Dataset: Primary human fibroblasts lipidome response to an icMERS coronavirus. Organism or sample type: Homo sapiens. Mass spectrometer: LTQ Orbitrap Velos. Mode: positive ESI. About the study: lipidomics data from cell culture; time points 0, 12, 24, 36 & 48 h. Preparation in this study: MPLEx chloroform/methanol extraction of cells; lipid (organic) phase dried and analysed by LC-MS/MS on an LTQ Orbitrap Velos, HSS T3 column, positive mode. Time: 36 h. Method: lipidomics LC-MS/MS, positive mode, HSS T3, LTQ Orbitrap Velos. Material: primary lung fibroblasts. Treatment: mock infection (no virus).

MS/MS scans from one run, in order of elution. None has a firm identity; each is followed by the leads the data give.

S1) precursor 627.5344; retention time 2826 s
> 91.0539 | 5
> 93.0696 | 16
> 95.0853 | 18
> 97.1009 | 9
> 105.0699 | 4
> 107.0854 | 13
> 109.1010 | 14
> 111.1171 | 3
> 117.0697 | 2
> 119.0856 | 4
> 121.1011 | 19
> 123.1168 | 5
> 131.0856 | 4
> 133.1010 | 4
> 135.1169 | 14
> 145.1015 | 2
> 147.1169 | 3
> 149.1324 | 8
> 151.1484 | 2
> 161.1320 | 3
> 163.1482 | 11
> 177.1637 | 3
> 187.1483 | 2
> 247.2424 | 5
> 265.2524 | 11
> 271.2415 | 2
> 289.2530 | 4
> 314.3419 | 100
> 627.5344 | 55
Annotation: Ion formula probably C41H71O4+. (p = 0.82).
Peak formulas, by exact mass: 91.0539 = C7H7+; 93.0696 = C7H9+; 95.0853 = C7H11+; 97.1009 = C7H13+; 105.0699 = C8H9+; 107.0854 = C8H11+; 109.1010 = C8H13+; 119.0856 = C9H11+; 121.1011 = C9H13+; 123.1168 = C9H15+; 131.0856 = C10H11+; 135.1169 = C10H15+; 149.1324 = C11H17+; 163.1482 = C12H19+; 247.2424 = C18H31+; 265.2524 = C18H33O+; 627.5344 = C41H71O4+ (precursor)

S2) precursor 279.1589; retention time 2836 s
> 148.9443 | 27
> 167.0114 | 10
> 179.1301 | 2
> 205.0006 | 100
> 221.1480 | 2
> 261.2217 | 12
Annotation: The ion is C16H23O4+. A better scan would help confirm this. Some main peaks are unassigned, so the spectrum may be mixed.

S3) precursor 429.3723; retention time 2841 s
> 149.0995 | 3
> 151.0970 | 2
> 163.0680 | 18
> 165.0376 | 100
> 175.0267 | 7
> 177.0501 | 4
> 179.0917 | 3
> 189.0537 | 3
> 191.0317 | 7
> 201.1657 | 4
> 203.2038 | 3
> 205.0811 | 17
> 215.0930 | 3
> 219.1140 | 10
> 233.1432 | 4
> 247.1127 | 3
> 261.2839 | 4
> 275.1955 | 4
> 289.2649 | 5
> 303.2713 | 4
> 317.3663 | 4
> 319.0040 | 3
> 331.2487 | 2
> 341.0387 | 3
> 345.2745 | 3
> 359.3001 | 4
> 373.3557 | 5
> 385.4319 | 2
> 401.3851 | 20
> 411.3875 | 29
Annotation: The ion is C29H49O2+. A better scan would help confirm this. Some main peaks are unassigned, so the spectrum may be mixed.

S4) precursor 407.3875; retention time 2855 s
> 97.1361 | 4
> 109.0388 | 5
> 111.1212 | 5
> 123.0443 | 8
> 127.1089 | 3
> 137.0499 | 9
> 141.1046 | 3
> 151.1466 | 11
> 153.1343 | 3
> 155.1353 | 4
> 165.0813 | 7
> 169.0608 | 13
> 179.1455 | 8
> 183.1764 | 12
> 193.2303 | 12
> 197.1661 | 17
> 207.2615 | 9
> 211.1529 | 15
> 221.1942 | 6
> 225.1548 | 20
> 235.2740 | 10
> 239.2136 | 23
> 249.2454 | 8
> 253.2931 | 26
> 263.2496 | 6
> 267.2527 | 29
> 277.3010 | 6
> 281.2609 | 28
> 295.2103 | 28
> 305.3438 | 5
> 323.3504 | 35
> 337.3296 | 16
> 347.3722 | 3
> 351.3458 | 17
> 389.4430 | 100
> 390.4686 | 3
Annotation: The ion is C27H51O2+. A better scan would help confirm this. Some main peaks are unassigned, so the spectrum may be mixed.

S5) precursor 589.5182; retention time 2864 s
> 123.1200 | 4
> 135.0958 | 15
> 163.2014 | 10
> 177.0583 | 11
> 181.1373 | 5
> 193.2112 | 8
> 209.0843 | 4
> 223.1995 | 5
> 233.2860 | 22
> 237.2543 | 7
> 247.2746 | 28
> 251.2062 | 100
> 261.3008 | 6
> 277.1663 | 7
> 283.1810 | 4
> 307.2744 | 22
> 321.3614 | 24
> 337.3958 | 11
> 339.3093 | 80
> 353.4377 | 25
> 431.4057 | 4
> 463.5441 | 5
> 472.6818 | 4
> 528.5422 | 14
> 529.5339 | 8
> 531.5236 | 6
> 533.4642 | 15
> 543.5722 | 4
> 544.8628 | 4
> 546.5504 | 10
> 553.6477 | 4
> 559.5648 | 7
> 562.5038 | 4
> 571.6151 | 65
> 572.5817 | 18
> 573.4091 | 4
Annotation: Ion formula probably C38H69O4+.

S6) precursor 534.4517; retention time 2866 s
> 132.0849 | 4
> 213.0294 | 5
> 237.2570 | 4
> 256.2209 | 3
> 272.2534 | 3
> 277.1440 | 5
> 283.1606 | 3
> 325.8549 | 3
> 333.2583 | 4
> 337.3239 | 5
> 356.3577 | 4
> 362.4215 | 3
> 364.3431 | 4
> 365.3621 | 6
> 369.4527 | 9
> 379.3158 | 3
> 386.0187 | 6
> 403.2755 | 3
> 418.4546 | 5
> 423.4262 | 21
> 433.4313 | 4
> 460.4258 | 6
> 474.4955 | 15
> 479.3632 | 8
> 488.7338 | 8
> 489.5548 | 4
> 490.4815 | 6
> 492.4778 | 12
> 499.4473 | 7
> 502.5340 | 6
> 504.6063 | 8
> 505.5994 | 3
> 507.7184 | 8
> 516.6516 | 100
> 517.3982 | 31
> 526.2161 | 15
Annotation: Ion formula probably C33H60NO4+. A better scan would help confirm this. Some main peaks are unassigned, so the spectrum may be mixed.

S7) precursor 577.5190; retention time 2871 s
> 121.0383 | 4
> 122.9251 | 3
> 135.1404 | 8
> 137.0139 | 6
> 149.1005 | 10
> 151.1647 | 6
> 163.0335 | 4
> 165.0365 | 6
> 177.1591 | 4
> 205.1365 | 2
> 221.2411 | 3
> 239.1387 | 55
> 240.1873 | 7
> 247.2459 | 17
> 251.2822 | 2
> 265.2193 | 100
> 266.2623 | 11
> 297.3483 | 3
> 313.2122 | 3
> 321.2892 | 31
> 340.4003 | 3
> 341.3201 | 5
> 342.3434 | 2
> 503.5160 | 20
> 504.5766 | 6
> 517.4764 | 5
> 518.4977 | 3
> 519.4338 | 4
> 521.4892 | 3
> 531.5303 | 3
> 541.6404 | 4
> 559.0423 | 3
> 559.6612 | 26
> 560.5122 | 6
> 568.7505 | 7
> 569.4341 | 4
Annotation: The ion is C37H69O4+. A better scan would help confirm this.

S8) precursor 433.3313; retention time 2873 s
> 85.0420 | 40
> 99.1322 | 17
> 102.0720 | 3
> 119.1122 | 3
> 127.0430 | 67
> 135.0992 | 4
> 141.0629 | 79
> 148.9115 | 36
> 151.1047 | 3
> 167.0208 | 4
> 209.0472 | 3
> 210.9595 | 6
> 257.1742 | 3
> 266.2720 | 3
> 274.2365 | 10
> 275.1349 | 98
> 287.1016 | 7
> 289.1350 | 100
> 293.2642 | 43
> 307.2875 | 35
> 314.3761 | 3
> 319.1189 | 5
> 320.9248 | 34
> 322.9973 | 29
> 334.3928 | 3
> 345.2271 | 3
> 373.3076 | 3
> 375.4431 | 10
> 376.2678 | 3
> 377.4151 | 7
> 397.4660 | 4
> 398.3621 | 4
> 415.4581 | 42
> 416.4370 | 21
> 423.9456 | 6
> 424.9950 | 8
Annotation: Ion formula probably C27H45O4+. A better scan would help confirm this. Some main peaks are unassigned, so the spectrum may be mixed.

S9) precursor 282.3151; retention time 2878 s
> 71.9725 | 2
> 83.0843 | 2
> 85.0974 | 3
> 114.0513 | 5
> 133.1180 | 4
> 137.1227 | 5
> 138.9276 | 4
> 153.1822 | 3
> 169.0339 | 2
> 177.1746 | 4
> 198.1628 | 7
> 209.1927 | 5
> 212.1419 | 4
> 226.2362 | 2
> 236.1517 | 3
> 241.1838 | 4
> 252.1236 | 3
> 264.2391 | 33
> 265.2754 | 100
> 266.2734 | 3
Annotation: Ion formula probably C19H40N+.

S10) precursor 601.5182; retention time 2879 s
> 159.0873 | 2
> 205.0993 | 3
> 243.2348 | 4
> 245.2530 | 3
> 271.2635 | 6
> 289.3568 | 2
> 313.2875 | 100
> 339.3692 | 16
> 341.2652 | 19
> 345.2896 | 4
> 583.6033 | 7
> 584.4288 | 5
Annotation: The ion is C39H69O4+. A better scan would help confirm this.

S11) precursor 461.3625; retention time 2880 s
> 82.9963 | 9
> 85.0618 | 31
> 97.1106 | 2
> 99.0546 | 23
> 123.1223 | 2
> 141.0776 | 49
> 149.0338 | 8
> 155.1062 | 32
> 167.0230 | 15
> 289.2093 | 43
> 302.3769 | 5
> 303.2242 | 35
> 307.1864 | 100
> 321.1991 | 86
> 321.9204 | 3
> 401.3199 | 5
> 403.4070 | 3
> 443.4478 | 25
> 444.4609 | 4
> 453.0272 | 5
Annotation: The ion is C29H49O4+. A better scan would help confirm this. Some main peaks are unassigned, so the spectrum may be mixed.

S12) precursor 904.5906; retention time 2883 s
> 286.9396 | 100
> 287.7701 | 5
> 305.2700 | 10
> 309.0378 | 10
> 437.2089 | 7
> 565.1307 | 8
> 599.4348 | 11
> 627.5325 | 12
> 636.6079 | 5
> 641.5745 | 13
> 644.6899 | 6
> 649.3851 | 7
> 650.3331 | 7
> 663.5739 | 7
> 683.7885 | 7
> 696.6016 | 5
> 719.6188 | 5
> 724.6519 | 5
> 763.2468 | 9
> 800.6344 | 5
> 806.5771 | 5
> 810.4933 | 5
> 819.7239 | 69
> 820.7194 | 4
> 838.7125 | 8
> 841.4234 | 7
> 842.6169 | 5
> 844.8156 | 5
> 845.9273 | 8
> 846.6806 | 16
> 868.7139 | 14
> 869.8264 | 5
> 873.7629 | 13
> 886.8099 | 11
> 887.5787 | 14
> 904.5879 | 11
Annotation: Ion formula probably C47H87NO13P+. Some main peaks are unassigned, so the spectrum may be mixed.

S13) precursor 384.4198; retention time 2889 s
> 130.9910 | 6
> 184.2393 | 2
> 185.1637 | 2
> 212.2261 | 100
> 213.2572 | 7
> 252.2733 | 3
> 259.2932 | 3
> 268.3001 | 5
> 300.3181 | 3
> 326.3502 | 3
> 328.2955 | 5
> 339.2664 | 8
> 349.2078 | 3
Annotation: Ion formula probably C25H54NO+. Some main peaks are unassigned, so the spectrum may be mixed.

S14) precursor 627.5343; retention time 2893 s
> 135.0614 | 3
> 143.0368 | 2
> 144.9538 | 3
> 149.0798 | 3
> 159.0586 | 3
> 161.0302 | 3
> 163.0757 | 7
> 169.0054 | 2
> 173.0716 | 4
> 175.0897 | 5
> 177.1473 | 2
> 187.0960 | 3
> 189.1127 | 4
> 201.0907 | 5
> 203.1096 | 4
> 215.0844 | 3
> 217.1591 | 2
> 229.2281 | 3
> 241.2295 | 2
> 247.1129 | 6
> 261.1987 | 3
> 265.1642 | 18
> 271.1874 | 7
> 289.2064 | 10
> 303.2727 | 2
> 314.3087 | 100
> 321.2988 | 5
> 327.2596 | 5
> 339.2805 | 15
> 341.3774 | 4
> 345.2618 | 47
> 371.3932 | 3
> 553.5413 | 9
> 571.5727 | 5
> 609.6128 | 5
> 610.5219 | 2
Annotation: The ion is C41H71O4+. A better scan would help confirm this. Some main peaks are unassigned, so the spectrum may be mixed.

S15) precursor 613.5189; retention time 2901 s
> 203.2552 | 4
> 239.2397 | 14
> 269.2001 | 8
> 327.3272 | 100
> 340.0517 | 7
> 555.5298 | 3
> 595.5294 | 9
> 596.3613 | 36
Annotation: Ion formula probably C40H69O4+.

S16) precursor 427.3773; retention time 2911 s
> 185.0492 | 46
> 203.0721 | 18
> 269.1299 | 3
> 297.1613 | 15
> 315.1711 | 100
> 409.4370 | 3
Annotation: The ion is C26H51O4+. A better scan would help confirm this. Some main peaks are unassigned, so the spectrum may be mixed.
